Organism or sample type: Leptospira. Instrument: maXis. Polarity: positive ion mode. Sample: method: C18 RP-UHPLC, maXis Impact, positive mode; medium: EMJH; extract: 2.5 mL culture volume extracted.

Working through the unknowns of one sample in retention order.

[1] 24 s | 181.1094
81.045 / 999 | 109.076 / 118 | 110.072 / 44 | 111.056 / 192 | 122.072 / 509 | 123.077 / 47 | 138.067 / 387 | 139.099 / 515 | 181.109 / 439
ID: Tentatively N-[(4-amino-2-methylpyrimidin-5-yl)methyl]acetamide, CC(=O)NCc1cnc(C)nc1N (C8H12N4O, [M+H]+). Likely class: Diazines. Estimated probability 0.56.
Structure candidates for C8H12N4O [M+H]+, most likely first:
- N-[(4-amino-2-methylpyrimidin-5-yl)methyl]acetamide, CC(=O)NCc1cnc(C)nc1N: 56%
- something else: 44%
Peak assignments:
- 81.045: C4H5N2+
- 109.076: C6H9N2+ (loss of C2H4N2O)
- 110.072: C5H8N3+ (loss of C3H5NO)
- 111.056: C5H7N2O+ (loss of C3H6N2)
- 122.072: C6H8N3+ (loss of C2H5NO)
- 138.067: C6H8N3O+ (loss of C2H5N)
- 139.099: C6H11N4+ (loss of C2H2O)
- 181.109: precursor

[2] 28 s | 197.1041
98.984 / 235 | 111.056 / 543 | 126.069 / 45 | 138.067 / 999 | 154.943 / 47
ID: Best ion formula, uncertain: C8H13N4O2+. Estimated probability 0.51.
Peak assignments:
- 111.056: C5H7N2O+ (loss of C3H6N2O)
- 138.067: C6H8N3O+ (loss of C2H5NO)

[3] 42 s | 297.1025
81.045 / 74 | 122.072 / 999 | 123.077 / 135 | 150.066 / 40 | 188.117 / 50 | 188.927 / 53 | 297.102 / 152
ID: Best ion formula, uncertain: C12H17N4O3S+. Estimated probability 0.78.
Peak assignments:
- 81.045: C4H5N2+
- 122.072: C6H8N3+
- 150.066: C7H8N3O+
- 188.117: C11H14N3+
- 297.102: precursor

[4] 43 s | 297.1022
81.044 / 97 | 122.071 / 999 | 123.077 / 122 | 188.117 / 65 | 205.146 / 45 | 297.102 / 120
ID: Best ion formula, uncertain: C12H17N4O3S+. Estimated probability 0.78.
Peak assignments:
- 81.044: C4H5N2+
- 122.071: C6H8N3+
- 188.117: C11H14N3+
- 205.146: C11H17N4+ (loss of CO3S)
- 297.102: precursor

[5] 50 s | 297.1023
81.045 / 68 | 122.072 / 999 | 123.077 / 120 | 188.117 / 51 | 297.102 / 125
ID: Best ion formula, uncertain: C12H17N4O3S+. Estimated probability 0.78.
Peak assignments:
- 81.045: C4H5N2+
- 122.072: C6H8N3+
- 188.117: C11H14N3+
- 297.102: precursor

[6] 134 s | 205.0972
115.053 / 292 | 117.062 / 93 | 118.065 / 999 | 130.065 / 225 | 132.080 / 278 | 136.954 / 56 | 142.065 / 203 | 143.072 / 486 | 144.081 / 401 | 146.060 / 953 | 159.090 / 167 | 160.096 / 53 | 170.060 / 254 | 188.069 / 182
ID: [M+H]+ of C11H12N2O2, probably Tryptophan, NC(Cc1c[nH]c2ccccc12)C(=O)O. Estimated probability 0.71.
Structure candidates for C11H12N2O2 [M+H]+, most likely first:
- Tryptophan, NC(Cc1c[nH]c2ccccc12)C(=O)O: 71%
- something else: 29%
Peak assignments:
- 115.053: C9H7+ (loss of C2H6N2O2)
- 118.065: C8H8N+ from *c1c[nH]c2ccccc12
- 130.065: C9H8N+ indolylmethyl (quinolinium)
- 132.080: C9H10N+ from *Cc1c[nH]c2ccccc12
- 142.065: C10H8N+ (loss of CH5NO2)
- 144.081: C10H10N+ (loss of CH3NO2)
- 146.060: C9H8NO+ (loss of C2H5NO)
- 159.090: C10H11N2+ tryptophan immonium
- 170.060: C11H8NO+ (loss of H2O + NH3)
- 188.069: C11H10NO2+ (loss of NH3)

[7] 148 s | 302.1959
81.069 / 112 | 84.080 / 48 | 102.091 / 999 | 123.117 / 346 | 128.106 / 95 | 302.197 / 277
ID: Tentatively CC1(C)CC(OC(=O)CCC(=O)O)CC(C)(C)N1CCO (C15H27NO5, [M+H]+). Estimated probability 0.66.
Structure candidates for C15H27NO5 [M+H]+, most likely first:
- CC1(C)CC(OC(=O)CCC(=O)O)CC(C)(C)N1CCO: 66%
- CC1(C)CC(O)CC(C)(C)N1CCOC(=O)CCC(=O)O: 5%
- CCON1C(C)(C)CC(OC(=O)CCC(=O)O)CC1(C)C: 4%
- CC(O)N1C(C)(C)CC(OC(=O)CCC(=O)O)CC1(C)C: 3%
- something else: 22%
Peak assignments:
- 81.069: C6H9+
- 84.080: C5H10N+
- 102.091: C5H12NO+
- 123.117: C9H15+
- 128.106: C7H14NO+
- 302.197: precursor

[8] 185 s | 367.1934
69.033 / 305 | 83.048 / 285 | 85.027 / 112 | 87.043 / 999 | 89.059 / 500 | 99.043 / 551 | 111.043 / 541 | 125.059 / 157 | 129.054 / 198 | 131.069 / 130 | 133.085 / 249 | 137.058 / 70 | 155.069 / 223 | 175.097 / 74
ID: C16H31O9+; most likely C16H30O9 as [M+H]+. No structure assigned. Estimated probability 0.75.
Structure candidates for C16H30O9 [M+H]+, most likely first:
- OCCOCCOCCOC=COC=COCCOCCOCCO: 40%
- OCCOCCOCCOC1COC2C(OCCOCCO)COC12 (in silico): 6%
- something else: 54%
Peak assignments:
- 69.033: C4H5O+
- 83.048: C5H7O+
- 85.027: C4H5O2+
- 87.043: C4H7O2+
- 89.059: C4H9O2+
- 99.043: C5H7O2+
- 111.043: C6H7O2+
- 125.059: C7H9O2+
- 129.054: C6H9O3+
- 131.069: C6H11O3+
- 133.085: C6H13O3+
- 137.058: C8H9O2+
- 155.069: C8H11O3+
- 175.097: C8H15O4+

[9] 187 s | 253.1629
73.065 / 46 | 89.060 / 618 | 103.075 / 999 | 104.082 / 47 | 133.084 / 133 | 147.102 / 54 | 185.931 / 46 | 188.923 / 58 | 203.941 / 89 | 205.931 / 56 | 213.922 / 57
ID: [M+H]+ of C11H24O6, probably 2,5,8,11,14-Pentaoxahexadecan-16-ol, COCCOCCOCCOCCOCCO. Estimated probability 0.82.
Structure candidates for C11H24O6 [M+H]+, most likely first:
- 2,5,8,11,14-Pentaoxahexadecan-16-ol, COCCOCCOCCOCCOCCO: 82%
- something else: 18%
Peak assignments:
- 73.065: C4H9O+
- 89.060: C4H9O2+
- 103.075: C5H11O2+ from *CCOCCOC
- 133.084: C6H13O3+
- 147.102: C7H15O3+ from *CCOCCOCCOC

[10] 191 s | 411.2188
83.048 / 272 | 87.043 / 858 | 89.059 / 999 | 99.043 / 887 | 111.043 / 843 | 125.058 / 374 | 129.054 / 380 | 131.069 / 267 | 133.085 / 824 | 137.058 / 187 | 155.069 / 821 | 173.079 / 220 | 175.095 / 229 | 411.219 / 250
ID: C18H35O10+; most likely C18H34O10 as [M+H]+. No structure assigned. Estimated probability 0.86.
Structure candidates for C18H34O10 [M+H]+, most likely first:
- OCCOCCOCCOC1COC2C(OCCOCCOCCO)COC12 (in silico): 10%
- something else: 90%
Peak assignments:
- 83.048: C5H7O+
- 87.043: C4H7O2+
- 89.059: C4H9O2+
- 99.043: C5H7O2+
- 111.043: C6H7O2+
- 125.058: C7H9O2+
- 129.054: C6H9O3+
- 131.069: C6H11O3+
- 133.085: C6H13O3+
- 137.058: C8H9O2+
- 155.069: C8H11O3+
- 173.079: C8H13O4+
- 175.095: C8H15O4+
- 411.219: precursor

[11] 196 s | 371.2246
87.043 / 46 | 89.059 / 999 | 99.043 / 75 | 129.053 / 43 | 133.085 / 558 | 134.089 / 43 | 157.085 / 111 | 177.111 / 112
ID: [M+H]+ of C16H34O9, probably Octaethylene glycol, OCCOCCOCCOCCOCCOCCOCCOCCO. Likely class: Organooxygen compounds. Estimated probability 0.90.
Structure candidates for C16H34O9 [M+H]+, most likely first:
- Octaethylene glycol, OCCOCCOCCOCCOCCOCCOCCOCCO: 90%
- something else: 10%
Peak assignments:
- 87.043: C4H7O2+
- 89.059: C4H9O2+ from *CCOCCO
- 99.043: C5H7O2+
- 129.053: C6H9O3+
- 133.085: C6H13O3+ from *CCOCCOCCO
- 157.085: C8H13O3+

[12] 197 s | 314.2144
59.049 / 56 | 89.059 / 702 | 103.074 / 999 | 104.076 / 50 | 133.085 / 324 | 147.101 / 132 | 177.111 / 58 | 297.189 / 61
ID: [M+NH4]+ of C13H28O7, probably hexaethylene glycol monomethyl ether, COCCOCCOCCOCCOCCOCCO. Estimated probability 0.78.
Structure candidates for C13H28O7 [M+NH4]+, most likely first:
- hexaethylene glycol monomethyl ether, COCCOCCOCCOCCOCCOCCO: 78%
- something else: 22%
Peak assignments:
- 59.049: C3H7O+
- 89.059: C4H9O2+
- 103.074: C5H11O2+ from *CCOCCOC
- 133.085: C6H13O3+
- 147.101: C7H15O3+ from *CCOCCOCCOC
- 297.189: C13H29O7+ (loss of NH3)

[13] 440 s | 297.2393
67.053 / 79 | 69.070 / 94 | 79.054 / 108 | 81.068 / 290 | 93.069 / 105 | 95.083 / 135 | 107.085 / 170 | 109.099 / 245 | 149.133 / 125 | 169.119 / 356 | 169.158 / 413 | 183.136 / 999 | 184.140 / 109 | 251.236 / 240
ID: Best ion formula, uncertain: C18H33O3+. Some main peaks are unassigned, so the spectrum may be mixed.

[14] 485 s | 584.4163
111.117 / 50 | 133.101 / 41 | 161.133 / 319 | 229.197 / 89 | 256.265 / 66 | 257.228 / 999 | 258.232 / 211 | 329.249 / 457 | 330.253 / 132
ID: C32H58NO8+; most likely C32H54O8 as [M+NH4]+. No structure assigned. Estimated probability 0.76.
Peak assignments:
- 111.117: C8H15+
- 133.101: C10H13+
- 161.133: C12H17+
- 229.197: C17H25+
- 256.265: C16H34NO+
- 257.228: C19H29+

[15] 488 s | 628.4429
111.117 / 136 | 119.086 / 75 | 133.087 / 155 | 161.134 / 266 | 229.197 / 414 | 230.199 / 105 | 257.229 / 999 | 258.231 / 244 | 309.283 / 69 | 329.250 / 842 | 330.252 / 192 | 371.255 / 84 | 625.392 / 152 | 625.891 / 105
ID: C34H62NO9+; most likely C34H58O9 as [M+NH4]+. No structure assigned. Estimated probability 0.90.
Structure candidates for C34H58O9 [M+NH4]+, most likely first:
- CC(C)C1=CC2=CCC3C(C)(C(=O)OCCOCCOCCOCCOCCOCCOCCO)CCCC3(C)C2CC1 (in silico): 17%
- something else: 83%
Peak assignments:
- 111.117: C8H15+
- 119.086: C9H11+
- 161.134: C12H17+
- 229.197: C17H25+
- 257.229: C19H29+
- 309.283: C20H37O2+
- 329.250: C22H33O2+

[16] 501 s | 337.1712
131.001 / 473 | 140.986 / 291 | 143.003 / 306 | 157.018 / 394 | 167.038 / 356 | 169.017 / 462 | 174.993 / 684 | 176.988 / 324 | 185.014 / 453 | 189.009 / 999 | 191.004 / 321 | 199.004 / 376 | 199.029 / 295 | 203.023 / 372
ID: Likely metal adduct ion. Estimated probability 0.61.

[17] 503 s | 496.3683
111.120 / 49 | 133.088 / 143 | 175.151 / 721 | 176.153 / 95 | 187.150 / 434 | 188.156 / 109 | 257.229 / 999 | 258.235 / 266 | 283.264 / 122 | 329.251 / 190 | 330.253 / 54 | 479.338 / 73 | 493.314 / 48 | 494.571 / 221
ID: C28H50NO6+; most likely C28H46O6 as [M+NH4]+. No structure assigned. A better scan would help confirm this. Estimated probability 0.83.
Structure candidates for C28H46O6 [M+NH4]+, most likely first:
- CC(C)C1=CC2=CCC3C(C)(C(=O)OCCOCCOCCOCCO)CCCC3(C)C2CC1 (in silico): 5%
- C=CC1(C)CCC2C(=CCC3C(C)(C(=O)OCCOCCOCCOCCO)CCCC23C)C1 (in silico): 5%
- something else: 90%
Peak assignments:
- 187.150: C14H19+
- 257.229: C19H29+
- 283.264: C18H35O2+
- 479.338: C28H47O6+ (loss of NH3)

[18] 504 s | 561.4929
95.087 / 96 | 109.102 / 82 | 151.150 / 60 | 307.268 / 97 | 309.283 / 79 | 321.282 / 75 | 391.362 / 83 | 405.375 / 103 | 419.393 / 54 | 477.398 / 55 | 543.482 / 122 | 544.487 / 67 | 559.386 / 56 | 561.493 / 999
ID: Best ion formula, uncertain: C36H65O4+. Estimated probability 0.76.
Peak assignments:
- 95.087: C7H11+
- 109.102: C8H13+
- 151.150: C11H19+
- 309.283: C20H37O2+
- 321.282: C21H37O2+
- 405.375: C27H49O2+
- 419.393: C28H51O2+
- 477.398: C30H53O4+ (loss of C6H12)
- 543.482: C36H63O3+ (loss of H2O)
- 561.493: precursor

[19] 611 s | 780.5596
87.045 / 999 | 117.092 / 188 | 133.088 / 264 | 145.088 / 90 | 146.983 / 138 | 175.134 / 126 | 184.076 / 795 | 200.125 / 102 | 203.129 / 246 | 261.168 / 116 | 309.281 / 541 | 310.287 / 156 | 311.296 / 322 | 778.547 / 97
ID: Tentatively the lipid PC 36:5 (C44H78NO8P, [M+H]+). Estimated probability 0.61.
Peak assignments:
- 87.045: C4H7O2+
- 117.092: C6H13O2+
- 145.088: C7H13O3+
- 146.983: C4H4O4P+
- 175.134: C9H19O3+
- 203.129: C10H19O4+
- 261.168: C13H25O5+
- 309.281: C20H37O2+
- 311.296: C20H39O2+

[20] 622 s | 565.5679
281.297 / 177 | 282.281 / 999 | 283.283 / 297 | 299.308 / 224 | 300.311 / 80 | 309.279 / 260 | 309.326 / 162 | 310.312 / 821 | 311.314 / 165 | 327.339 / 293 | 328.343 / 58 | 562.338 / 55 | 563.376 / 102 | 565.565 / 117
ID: Tentatively N-[2-(hexadecanoylamino)ethyl]octadecanamide, CCCCCCCCCCCCCCCCCC(=O)NCCNC(=O)CCCCCCCCCCCCCCC or a related isomer (C36H72N2O2, [M+H]+). A better scan would help confirm this. Estimated probability 0.69.
Structure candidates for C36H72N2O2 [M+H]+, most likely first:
- N-[2-(hexadecanoylamino)ethyl]octadecanamide, CCCCCCCCCCCCCCCCCC(=O)NCCNC(=O)CCCCCCCCCCCCCCC: 69%
- something else: 31%
Peak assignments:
- 281.297: C18H37N2+
- 282.281: C18H36NO+
- 299.308: C18H39N2O+
- 309.279: C20H37O2+
- 309.326: C20H41N2+
- 310.312: C20H40NO+
- 327.339: C20H43N2O+
- 565.565: precursor

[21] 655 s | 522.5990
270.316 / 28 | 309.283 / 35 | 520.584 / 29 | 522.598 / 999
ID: Best ion formula, uncertain: C36H76N+.

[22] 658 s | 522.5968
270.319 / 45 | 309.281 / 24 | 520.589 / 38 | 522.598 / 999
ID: Best ion formula, uncertain: C36H76N+.

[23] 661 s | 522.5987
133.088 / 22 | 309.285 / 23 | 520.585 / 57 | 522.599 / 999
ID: Best ion formula, uncertain: C36H76N+.

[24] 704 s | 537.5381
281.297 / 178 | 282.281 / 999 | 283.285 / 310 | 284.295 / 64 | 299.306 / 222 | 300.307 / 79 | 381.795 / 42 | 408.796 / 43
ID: Tentatively N-[2-(hexadecanoylamino)ethyl]hexadecanamide, CCCCCCCCCCCCCCCC(=O)NCCNC(=O)CCCCCCCCCCCCCCC or a related isomer (C34H68N2O2, [M+H]+). Estimated probability 0.68.
Structure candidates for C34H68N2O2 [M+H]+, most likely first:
- N-[2-(hexadecanoylamino)ethyl]hexadecanamide, CCCCCCCCCCCCCCCC(=O)NCCNC(=O)CCCCCCCCCCCCCCC: 68%
- something else: 32%
Peak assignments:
- 281.297: C18H37N2+
- 282.281: C18H36NO+
- 284.295: C18H38NO+
- 299.306: C18H39N2O+

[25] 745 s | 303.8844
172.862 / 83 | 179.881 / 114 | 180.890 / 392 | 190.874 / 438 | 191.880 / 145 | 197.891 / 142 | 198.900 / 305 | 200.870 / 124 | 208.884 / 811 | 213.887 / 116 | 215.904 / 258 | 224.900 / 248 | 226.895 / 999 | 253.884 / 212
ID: Likely inorganic or metal-containing ion. A better scan would help confirm this. Estimated probability 0.78.

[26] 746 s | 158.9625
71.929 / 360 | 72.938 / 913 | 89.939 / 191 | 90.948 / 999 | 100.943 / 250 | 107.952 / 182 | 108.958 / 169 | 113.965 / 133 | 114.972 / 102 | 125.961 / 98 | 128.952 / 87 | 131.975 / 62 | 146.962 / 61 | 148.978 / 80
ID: Likely inorganic or metal-containing ion. Estimated probability 0.80.

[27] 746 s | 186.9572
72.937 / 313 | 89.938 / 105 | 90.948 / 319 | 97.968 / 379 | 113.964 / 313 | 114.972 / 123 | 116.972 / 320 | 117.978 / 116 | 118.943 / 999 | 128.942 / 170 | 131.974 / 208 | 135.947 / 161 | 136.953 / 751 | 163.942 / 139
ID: Likely inorganic or metal-containing ion. Estimated probability 0.80.

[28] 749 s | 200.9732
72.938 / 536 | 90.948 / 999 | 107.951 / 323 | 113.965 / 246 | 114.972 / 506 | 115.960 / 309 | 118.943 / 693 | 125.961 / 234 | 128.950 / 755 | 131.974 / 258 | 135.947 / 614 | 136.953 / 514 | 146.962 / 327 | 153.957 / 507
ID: Likely inorganic or metal-containing ion. Estimated probability 0.80.

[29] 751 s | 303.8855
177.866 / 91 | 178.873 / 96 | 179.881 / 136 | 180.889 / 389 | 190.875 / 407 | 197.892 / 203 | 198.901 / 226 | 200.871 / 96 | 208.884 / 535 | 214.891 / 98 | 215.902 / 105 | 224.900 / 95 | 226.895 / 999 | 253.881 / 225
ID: Likely inorganic or metal-containing ion. Estimated probability 0.80.
